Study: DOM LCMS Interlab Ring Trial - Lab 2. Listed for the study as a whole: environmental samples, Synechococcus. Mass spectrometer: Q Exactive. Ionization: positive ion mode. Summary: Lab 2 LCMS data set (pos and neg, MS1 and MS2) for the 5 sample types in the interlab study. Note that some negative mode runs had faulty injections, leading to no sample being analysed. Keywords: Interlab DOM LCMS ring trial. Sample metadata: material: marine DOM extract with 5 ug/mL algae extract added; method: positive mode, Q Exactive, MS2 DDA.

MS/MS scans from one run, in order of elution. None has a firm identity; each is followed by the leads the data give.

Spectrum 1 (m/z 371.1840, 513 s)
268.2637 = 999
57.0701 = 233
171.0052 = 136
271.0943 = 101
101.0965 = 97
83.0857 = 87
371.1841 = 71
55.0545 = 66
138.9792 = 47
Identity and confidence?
Ion formula probably C15H32O8P+. Some main peaks are unassigned, so the spectrum may be mixed.

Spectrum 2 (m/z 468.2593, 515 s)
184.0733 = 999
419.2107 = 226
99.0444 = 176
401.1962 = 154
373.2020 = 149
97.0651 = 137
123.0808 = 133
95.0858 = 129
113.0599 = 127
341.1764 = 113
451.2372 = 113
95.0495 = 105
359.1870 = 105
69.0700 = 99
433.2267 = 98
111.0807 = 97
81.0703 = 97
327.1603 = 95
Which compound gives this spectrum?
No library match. Ranked ion formulas (unconfirmed): C24H38NO8+, score 0.53. Under C24H38NO8+: peaks explained: 401.1962 C23H29O6+, 373.2020 C22H29O5+, 359.1870 C21H27O5+, 341.1764 C21H25O4+, 113.0599 C6H9O2+, 111.0807 C7H11O+, 99.0444 C5H7O2+, 97.0651 C6H9O+, 95.0858 C7H11+, 95.0495 C6H7O+, 81.0703 C6H9+, 69.0700 C5H9+.

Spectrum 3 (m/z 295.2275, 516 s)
295.2274 = 999 C18H31O3+ (precursor)
109.1014 = 964 C8H13+
277.1803 = 762
95.0858 = 592 C7H11+
277.2165 = 561 C18H29O2+ loss of H2O
123.0805 = 483
81.0700 = 445 C6H9+
149.1326 = 441 C11H17+
107.0859 = 404 C8H11+
263.1638 = 381
121.1013 = 371 C9H13+
135.1167 = 368 C10H15+
125.0961 = 352 C8H13O+
97.0651 = 339 C6H9O+
137.0961 = 319 C9H13O+
83.0856 = 304 C6H11+
93.0702 = 300 C7H9+
249.1854 = 298 C16H25O2+ loss of C2H6O
Identity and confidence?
Ion C18H31O3+, likely [M+H]+ of C18H30O3; structure open. Confidence 0.71.

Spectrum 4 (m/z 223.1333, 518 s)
173.1324 = 999
95.0858 = 943 C7H11+
111.0443 = 912 C6H7O2+
81.0700 = 902 C6H9+
191.1428 = 669
107.0858 = 564 C8H11+
223.1319 = 544 C13H19O3+ (precursor)
149.1325 = 489 C11H17+ loss of C2H2O3
67.0543 = 409 C5H7+
131.0855 = 369 C10H11+ loss of C3H8O3
93.0701 = 365 C7H9+
109.1014 = 291 C8H13+
145.1011 = 275 C11H13+ loss of C2H6O3
205.1224 = 254 C13H17O2+ loss of H2O
83.0492 = 249 C5H7O+
79.0543 = 243 C6H7+
195.1377 = 199 C12H19O2+ loss of CO
121.1014 = 190 C9H13+
What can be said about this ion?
The ion is C13H19O3+. Confidence 1.00.

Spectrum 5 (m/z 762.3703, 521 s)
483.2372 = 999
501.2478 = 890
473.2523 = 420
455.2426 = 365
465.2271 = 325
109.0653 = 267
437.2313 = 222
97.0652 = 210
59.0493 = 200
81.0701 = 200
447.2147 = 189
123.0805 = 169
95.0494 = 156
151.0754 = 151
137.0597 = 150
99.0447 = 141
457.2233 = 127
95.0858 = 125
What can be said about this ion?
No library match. No formula scored well. Small ions: 109.0653 C7H9O+, 99.0447 C5H7O2+, 97.0652 C6H9O+, 95.0858 C7H11+, 95.0494 C6H7O+, 81.0701 C6H9+, 59.0493 C3H7O+.

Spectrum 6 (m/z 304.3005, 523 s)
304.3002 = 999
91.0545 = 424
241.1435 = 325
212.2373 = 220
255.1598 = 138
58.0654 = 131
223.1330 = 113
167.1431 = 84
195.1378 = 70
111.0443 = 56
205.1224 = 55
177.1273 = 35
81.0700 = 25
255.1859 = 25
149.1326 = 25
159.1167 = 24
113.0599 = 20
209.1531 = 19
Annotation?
Benzododecinium, CCCCCCCCCCCC[N+](C)(C)Cc1ccccc1 or a close isomer (C21H38N, [M]+).

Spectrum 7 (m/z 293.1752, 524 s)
293.1738 = 999 C17H25O4+ (precursor)
261.1484 = 277 C16H21O3+ loss of CH4O
123.0805 = 209
233.1535 = 199 C15H21O2+ loss of C2H4O2
265.1800 = 182 C16H25O3+ loss of CO
275.2005 = 169
95.0858 = 159 C7H11+
215.1433 = 153 C15H19O+ loss of C2H6O3
275.1642 = 144 C17H23O3+ loss of H2O
81.0701 = 144 C6H9+
137.0959 = 134 C9H13O+
219.1378 = 131 C14H19O2+ loss of C3H6O2
173.1324 = 125 C13H17+
121.1013 = 123 C9H13+
107.0857 = 121 C8H11+
119.0856 = 113 C9H11+
159.1168 = 106 C12H15+
109.1014 = 103 C8H13+
Identity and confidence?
The ion is C17H25O4+. A better scan would help confirm this. Confidence 0.97.

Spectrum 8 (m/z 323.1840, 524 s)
323.1843 = 999 C16H28NaO5+ (precursor)
291.1964 = 165
121.1013 = 147 C9H13+
305.2120 = 124
95.0858 = 120 C7H11+
123.0805 = 119
137.0962 = 104 C9H13O+
291.1599 = 103
109.0651 = 102 C7H9O+
135.1167 = 100 C10H15+
109.1014 = 95 C8H13+
107.0859 = 92 C8H11+
119.0856 = 90 C9H11+
81.0700 = 81 C6H9+
273.1851 = 78
245.1533 = 76 C16H21O2+ loss of H7NaO3
97.0650 = 76 C6H9O+
133.1012 = 75 C10H13+
What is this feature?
Ion formula probably C16H28NaO5+. This ion alone may not settle the call. Confidence 0.66.

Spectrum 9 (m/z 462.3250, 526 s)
430.2979 = 999 C23H44NO4S+ loss of CH4O
134.0271 = 584 C4H8NO2S+
97.0651 = 554 C6H9O+
81.0700 = 539 C6H9+
426.3215 = 476 C24H44NO5+ loss of H4S
99.0443 = 472 C5H7O2+
95.0858 = 465 C7H11+
123.0805 = 455
109.1016 = 395 C8H13+
107.0857 = 361 C8H11+
121.1012 = 346 C9H13+
139.0750 = 340 C8H11O2+
109.0650 = 322 C7H9O+
69.0699 = 314 C5H9+
113.0599 = 301 C6H9O2+
169.0858 = 292 C9H13O3+
93.0701 = 289 C7H9+
83.0856 = 288 C6H11+
Best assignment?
Ion C24H48NO5S+, likely [M+H]+ of C24H47NO5S; structure open. A better scan would help confirm this. Confidence 0.92.

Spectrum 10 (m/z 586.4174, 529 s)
145.0860 = 999 C7H13O3+
73.0649 = 800 C4H9O+
59.0494 = 122 C3H7O+
87.0443 = 77 C4H7O2+
203.1274 = 41 C10H19O4+
117.0914 = 40 C6H13O2+
Best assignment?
Ion C28H60NO11+, likely [M+NH4]+ of C28H56O11; structure open. Confidence 0.75.

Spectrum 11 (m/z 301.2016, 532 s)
255.1592 = 999 C14H23O4+ loss of C2H6O
167.1430 = 480 C11H19O+
237.1486 = 290 C14H21O3+ loss of C2H8O2
219.1381 = 121 C14H19O2+ loss of C2H10O3
209.1535 = 104 C13H21O2+ loss of C3H8O3
95.0858 = 89 C7H11+
107.0858 = 88 C8H11+
201.1273 = 87 C14H17O+
113.0600 = 81 C6H9O2+
173.1324 = 78 C13H17+
149.1325 = 76 C11H17+
97.0652 = 68 C6H9O+
191.1429 = 66 C13H19O+
269.1758 = 61 C15H25O4+ loss of CH4O
125.0598 = 60 C7H9O2+
81.0700 = 56 C6H9+
241.1796 = 52 C14H25O3+ loss of C2H4O2
181.1585 = 49 C12H21O+
Which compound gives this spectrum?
Ion C16H29O5+, likely [M+H]+ of C16H28O5; structure open. Confidence 0.88.

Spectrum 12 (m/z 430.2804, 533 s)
331.1906 = 999 C20H27O4+ loss of C2H13NO3
109.1015 = 415 C8H13+
123.0805 = 395
363.2188 = 383
95.0858 = 358 C7H11+
121.1013 = 308 C9H13+
109.0650 = 296 C7H9O+
107.0858 = 260 C8H11+
97.0651 = 252 C6H9O+
289.1801 = 246
133.1014 = 240 C10H13+
137.0961 = 234 C9H13O+
81.0700 = 229 C6H9+
123.1171 = 227 C9H15+
111.0808 = 219 C7H11O+
381.1890 = 219
119.0856 = 212 C9H11+
99.0446 = 204 C5H7O2+
Best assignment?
Ion formula probably C22H40NO7+. Confidence 0.59.

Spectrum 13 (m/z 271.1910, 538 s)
257.1747 = 999 C14H25O4+ loss of CH2
175.1480 = 396 C13H19+ loss of C2H8O4
221.1537 = 291 C14H21O2+ loss of CH6O2
193.1585 = 248 C13H21O+ loss of C2H6O3
119.0856 = 170 C9H11+
203.1430 = 142 C14H19O+ loss of CH8O3
95.0858 = 135 C7H11+
137.0960 = 112 C9H13O+
109.1014 = 108 C8H13+
185.1323 = 92 C14H17+ loss of CH10O4
123.0806 = 86
133.1011 = 85 C10H13+
93.0702 = 85 C7H9+
83.0856 = 73 C6H11+
81.0700 = 72 C6H9+
239.1641 = 66 C14H23O3+ loss of CH4O
151.1481 = 60 C11H19+
97.1015 = 59 C7H13+
What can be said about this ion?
Tentatively the lipid FA 14:2;O2 methyl ester (C15H26O4, [M+H]+). Confidence 0.55.

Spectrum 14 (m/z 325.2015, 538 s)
289.2162 = 999
261.2216 = 570
137.0961 = 564 C9H13O+
307.2268 = 558
109.1015 = 477 C8H13+
121.1013 = 427 C9H13+
95.0858 = 423 C7H11+
279.2321 = 412
123.0806 = 392
151.1483 = 381 C11H19+
111.0808 = 363 C7H11O+
69.0699 = 325 C5H9+
81.0700 = 299 C6H9+
275.1645 = 299 C17H23O3+ loss of CH6O2
151.1120 = 281 C10H15O+
177.1274 = 266 C12H17O+
107.0859 = 233 C8H11+
325.1998 = 233 C18H29O5+ (precursor)
Identity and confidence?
The ion is C18H29O5+. A better scan would help confirm this. Confidence 0.96.

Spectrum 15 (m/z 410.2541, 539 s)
361.2017 = 999 C21H29O5+ loss of CH7NO
343.1907 = 329 C21H27O4+ loss of CH9NO2
97.0652 = 315 C6H9O+
99.0444 = 294 C5H7O2+
273.1852 = 252 C18H25O2+
123.0807 = 235
121.1011 = 224 C9H13+
95.0858 = 223 C7H11+
375.2165 = 214 C22H31O5+ loss of H2O + NH3
73.0648 = 213 C4H9O+
115.0755 = 207 C6H11O2+
229.1229 = 203
315.1969 = 198 C20H27O3+ loss of C2H9NO3
69.0699 = 189 C5H9+
113.0601 = 183 C6H9O2+
59.0494 = 177 C3H7O+
109.1016 = 176 C8H13+
107.0858 = 175 C8H11+
Annotation?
Ion formula probably C22H36NO6+. Confidence 0.88.

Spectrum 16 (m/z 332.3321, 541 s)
332.3313 = 999 C23H42N+ (precursor)
91.0544 = 427 C7H7+
237.1850 = 292
240.2686 = 231 C16H34N+ loss of C7H8
205.1586 = 194
187.1479 = 175
58.0653 = 146 C3H8N+
139.0752 = 70
81.0700 = 66 C6H9+
95.0857 = 62 C7H11+
283.1904 = 52
251.1641 = 51
109.1014 = 49 C8H13+
121.1012 = 47 C9H13+
233.1538 = 28
315.2173 = 25
189.1637 = 24 C14H21+
207.1741 = 21
What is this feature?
[M]+ of C23H42N; a weak lead is Benzyl-dimethyl-tetradecylammonium, CCCCCCCCCCCCCC[N+](C)(C)Cc1ccccc1 or something close to it. Confidence 0.63.
Ranked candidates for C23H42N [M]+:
  0.10 Benzyl-dimethyl-tetradecylammonium, CCCCCCCCCCCCCC[N+](C)(C)Cc1ccccc1
  0.90 other

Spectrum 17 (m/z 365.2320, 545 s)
365.2314 = 999 C19H34NaO5+ (precursor)
107.0857 = 131 C8H11+
109.1014 = 121 C8H13+
123.0805 = 119
121.1013 = 118 C9H13+
149.0963 = 93 C10H13O+
95.0858 = 87 C7H11+
333.2068 = 86
97.0651 = 84 C6H9O+
81.0700 = 79 C6H9+
69.0700 = 78 C5H9+
109.0650 = 77 C7H9O+
273.1494 = 69
119.0857 = 68 C9H11+
113.0601 = 65 C6H9O2+
133.1009 = 62 C10H13+
137.0959 = 61 C9H13O+
315.1971 = 60
Which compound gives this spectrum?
Ion formula probably C19H34NaO5+. This ion alone may not settle the call. Confidence 0.80.

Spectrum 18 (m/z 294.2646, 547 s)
89.0599 = 999
151.0965 = 844 C6H15O4+
71.0856 = 376 C5H11+
277.2376 = 284 C15H33O4+ loss of NH3
133.0859 = 250
85.1013 = 208 C6H13+
57.0701 = 183 C4H9+
107.0705 = 90 C4H11O3+
130.0862 = 57
Identity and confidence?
Tentatively 2-[2-(2-nonoxyethoxy)ethoxy]ethanol, CCCCCCCCCOCCOCCOCCO (C15H32O4, [M+NH4]+). Class: Organooxygen compounds. Confidence 0.52.
Ranked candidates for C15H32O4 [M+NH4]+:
  0.52 2-[2-(2-nonoxyethoxy)ethoxy]ethanol, CCCCCCCCCOCCOCCOCCO
  0.03 2-[2-[2-(7-methyloctoxy)ethoxy]ethoxy]ethanol, CC(C)CCCCCCOCCOCCOCCO
  0.45 other

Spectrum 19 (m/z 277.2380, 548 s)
89.0599 = 999
245.1539 = 581
71.0856 = 480 C5H11+
151.0966 = 368 C6H15O4+
199.1480 = 265
57.0701 = 256 C4H9+
85.1014 = 245 C6H13+
133.0859 = 191
95.0858 = 184 C7H11+
217.1585 = 167
121.1013 = 138 C9H13+
107.0859 = 132 C8H11+
123.0806 = 128
217.1229 = 119
93.0702 = 112 C7H9+
157.1014 = 108
161.0961 = 106
171.1168 = 103
Best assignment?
Tentatively 2-[2-(2-nonoxyethoxy)ethoxy]ethanol, CCCCCCCCCOCCOCCOCCO (C15H32O4, [M+H]+). Class: Organooxygen compounds. Confidence 0.56.
Ranked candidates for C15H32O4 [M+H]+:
  0.56 2-[2-(2-nonoxyethoxy)ethoxy]ethanol, CCCCCCCCCOCCOCCOCCO
  0.44 other

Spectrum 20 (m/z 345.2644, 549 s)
113.0963 = 999 C7H13O+
277.2163 = 865 C18H29O2+ loss of CH8O3
85.1013 = 656 C6H13+
309.2427 = 639 C19H33O3+ loss of 2 H2O
95.0858 = 548 C7H11+
121.1013 = 531 C9H13+
139.1116 = 482 C9H15O+
295.2267 = 431 C18H31O3+ loss of CH6O2
81.0700 = 326 C6H9+
165.1273 = 305 C11H17O+
185.1173 = 271 C10H17O3+
217.1433 = 261 C11H21O4+
147.1168 = 253 C11H15+
149.0961 = 249 C10H13O+
69.0699 = 247 C5H9+
107.0859 = 237 C8H11+
93.0702 = 235 C7H9+
183.1378 = 209 C11H19O2+
Annotation?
Tentatively the lipid FA 18:1;O3 methyl ester (C19H36O5, [M+H]+). Confidence 0.54.

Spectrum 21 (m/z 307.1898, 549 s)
307.1893 = 999 C18H27O4+ (precursor)
275.1647 = 173 C17H23O3+ loss of CH4O
129.0546 = 123 C6H9O3+
95.0858 = 110 C7H11+
289.2168 = 104
289.1805 = 97 C18H25O3+ loss of H2O
247.1698 = 95 C16H23O2+ loss of C2H4O2
123.0806 = 82
121.1012 = 81 C9H13+
109.1014 = 80 C8H13+
81.0699 = 72 C6H9+
107.0858 = 72 C8H11+
119.0856 = 69 C9H11+
133.1012 = 61 C10H13+
59.0494 = 60 C3H7O+
229.1587 = 59 C16H21O+ loss of C2H6O3
123.1170 = 57 C9H15+
137.0956 = 57 C9H13O+
What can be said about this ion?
The ion is C18H27O4+. A better scan would help confirm this. Confidence 0.94.

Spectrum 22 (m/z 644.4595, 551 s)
145.0860 = 999 C7H13O3+
73.0649 = 874 C4H9O+
59.0494 = 171 C3H7O+
87.0443 = 94 C4H7O2+
123.0802 = 64
97.0653 = 58 C6H9O+
109.0654 = 48 C7H9O+
117.0912 = 47 C6H13O2+
93.0703 = 43 C7H9+
95.0858 = 41 C7H11+
109.1017 = 40 C8H13+
107.0859 = 38
203.1275 = 36
113.0599 = 35
99.0808 = 32
85.0651 = 32
111.0810 = 31
Best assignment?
Ion C31H66NO12+, likely [M+NH4]+ of C31H62O12; structure open. Confidence 0.71.

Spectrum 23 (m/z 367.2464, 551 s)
367.2471 = 999 C19H36NaO5+ (precursor)
123.0806 = 180
109.1014 = 173 C8H13+
95.0858 = 138 C7H11+
121.1012 = 129 C9H13+
57.0701 = 127 C4H9+
81.0701 = 111 C6H9+
107.0858 = 105 C8H11+
119.0855 = 95 C9H11+
93.0701 = 92 C7H9+
123.1170 = 92 C9H15+
97.0652 = 86 C6H9O+
69.0699 = 85 C5H9+
83.0858 = 81 C6H11+
111.0804 = 78 C7H11O+
135.1169 = 71 C10H15+
137.0961 = 70 C9H13O+
109.0650 = 69 C7H9O+
Best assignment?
Ion C19H36NaO5+, likely [M+Na]+ of C19H36O5; structure open. This ion alone may not settle the call. Confidence 0.87.

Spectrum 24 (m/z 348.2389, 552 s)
189.1120 = 999 C9H17O4+
111.0807 = 658 C7H11O+
129.0911 = 657 C7H13O2+
175.0966 = 550 C8H15O4+
143.0704 = 538 C7H11O3+
203.1276 = 429 C10H19O4+
83.0857 = 414 C6H11+
125.0962 = 381 C8H13O+
69.0699 = 360 C5H9+
157.0861 = 288 C8H13O3+
97.1015 = 218 C7H13+
143.1067 = 208 C8H15O2+
157.1224 = 190 C9H17O2+
125.0598 = 169 C7H9O2+
97.0651 = 152 C6H9O+
139.0753 = 148 C8H11O2+
169.0861 = 145 C9H13O3+
317.1972 = 141 C16H29O6+ loss of CH5N
What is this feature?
Ion C17H34NO6+, likely [M+NH4]+ of C17H30O6; structure open. Confidence 0.74.

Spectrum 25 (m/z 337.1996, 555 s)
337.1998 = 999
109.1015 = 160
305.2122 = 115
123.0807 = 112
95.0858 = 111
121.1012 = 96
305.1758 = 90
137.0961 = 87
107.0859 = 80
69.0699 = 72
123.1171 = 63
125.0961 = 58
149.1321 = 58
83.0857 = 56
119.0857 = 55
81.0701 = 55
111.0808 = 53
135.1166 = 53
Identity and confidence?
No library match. No formula scored well. Small ions: 149.1321 C11H17+, 137.0961 C9H13O+, 135.1166 C10H15+, 125.0961 C8H13O+, 123.1171 C9H15+, 121.1012 C9H13+, 119.0857 C9H11+, 111.0808 C7H11O+, 109.1015 C8H13+, 107.0859 C8H11+, 95.0858 C7H11+, 83.0857 C6H11+, 81.0701 C6H9+, 69.0699 C5H9+.
